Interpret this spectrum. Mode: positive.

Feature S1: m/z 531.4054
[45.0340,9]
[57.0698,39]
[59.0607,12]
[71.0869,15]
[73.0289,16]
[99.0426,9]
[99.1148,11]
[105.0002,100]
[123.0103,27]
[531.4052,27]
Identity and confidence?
[M+H]+ of C30H58O5S; probably CCCCCCCCCCCCOC(=O)CCSCCC(=O)OCCCCCCC(O)CCCCC or a near isomer. Class: Carboxylic acids and derivatives. (p = 0.82). Retention 15.6 min.
Chance of each structure for C30H58O5S [M+H]+: Didodecyl 3,3'-sulphinylbispropionate, CCCCCCCCCCCCOC(=O)CC[S+]([O-])CCC(=O)OCCCCCCCCCCCC 0.21 | CCCCCCC(CCCC)COC(=O)CC[S+]([O-])CCC(=O)OCC(CCCC)CCCCCC (in silico) 0.04 | CCCCCCCCCCCCOC(=O)CCSCCC(=O)OCCCCCCC(O)CCCCC 0.04 | not listed 0.71

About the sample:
Organism: Nepenthes x ventrata
MS platform: Bruker Daltonics maXis series
Time: 72 h
Treatment: fed Drosophila melanogaster
Extract: non-polar (MTBE)
Method: diluted 1:10 injection, positive mode
Material: pitcher tissue
Project: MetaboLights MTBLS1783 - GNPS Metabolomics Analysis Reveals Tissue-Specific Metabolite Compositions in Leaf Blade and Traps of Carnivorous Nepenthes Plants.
Tags: GNPS Metabolomics MetaboLights
MassIVE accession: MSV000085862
